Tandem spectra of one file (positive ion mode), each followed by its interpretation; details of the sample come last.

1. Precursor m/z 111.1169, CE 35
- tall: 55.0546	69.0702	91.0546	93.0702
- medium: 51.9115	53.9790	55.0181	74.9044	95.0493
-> The ion is C8H15+. Much of the strong signal is not assigned to this ion. Retention time: 3.8 min.

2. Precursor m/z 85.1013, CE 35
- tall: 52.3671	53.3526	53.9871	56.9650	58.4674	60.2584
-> Ion formula probably C6H13+. This scan alone may not settle the call. Much of the strong signal is not assigned to this ion. The spectrum may be mixed. Retention time: 3.8 min.

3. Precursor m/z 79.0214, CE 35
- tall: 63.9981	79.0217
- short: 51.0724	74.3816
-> [M+H]+ of C2H6OS, probably Dimethyl sulfoxide, C[S+](C)[O-]. This scan alone may not settle the call. Estimated probability 0.84. Retention time: 3.8 min.
Candidates for C2H6OS [M+H]+, with the chance of each: Dimethyl sulfoxide, C[S+](C)[O-]: 84%; none of these: 16%

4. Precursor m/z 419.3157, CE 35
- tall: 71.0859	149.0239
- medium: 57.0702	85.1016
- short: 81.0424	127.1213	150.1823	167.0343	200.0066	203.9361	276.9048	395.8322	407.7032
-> Tentative formulas, best first: C26H43O4+, score 0.88. Top candidate: [M+H]+ of C26H42O4. Assuming C26H43O4+: fragments: 167.0343 C8H7O4+, 149.0239 C8H5O3+, 85.1016 C6H13+, 71.0859 C5H11+, 57.0702 C4H9+. Retention time: 3.9 min.

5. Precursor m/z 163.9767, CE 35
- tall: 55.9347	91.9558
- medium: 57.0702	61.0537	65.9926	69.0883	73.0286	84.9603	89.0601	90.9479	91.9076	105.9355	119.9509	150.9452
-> Likely inorganic or metal-containing ion. Estimated probability 0.80. Retention time: 3.9 min.

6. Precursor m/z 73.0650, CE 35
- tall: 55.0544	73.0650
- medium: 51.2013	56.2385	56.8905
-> The ion is C4H9O+. Estimated probability 0.99. Retention time: 3.9 min.
Assigned peaks: 73.0650 C4H9O+ precursor; 55.0544 C4H7+ (loss of H2O)
Candidates for C4H8O [M+H]+, with the chance of each: 2-methylpropanal, CC(C)C=O: 14%; Butanone, CCC(C)=O: 7%; Butanal, CCCC=O: 4%; none of these: 75%

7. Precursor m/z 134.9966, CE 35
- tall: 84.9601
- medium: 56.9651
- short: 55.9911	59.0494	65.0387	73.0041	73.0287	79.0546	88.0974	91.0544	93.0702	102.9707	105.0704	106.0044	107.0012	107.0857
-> Likely inorganic or metal-containing ion. Estimated probability 0.80. The spectrum may be mixed. Retention time: 3.9 min.

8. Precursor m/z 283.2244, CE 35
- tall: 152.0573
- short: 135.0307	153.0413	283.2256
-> The ion is C15H32NaO3+. This ion alone may not settle the call. Much of the strong signal is not assigned to this ion. Retention time: 3.9 min.

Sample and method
Source: Vibrio cholerae
MS platform: Thermo Fusion Orbitrap
Method: rp pos
Strain: N16961 background
Material: bacterial cells
Run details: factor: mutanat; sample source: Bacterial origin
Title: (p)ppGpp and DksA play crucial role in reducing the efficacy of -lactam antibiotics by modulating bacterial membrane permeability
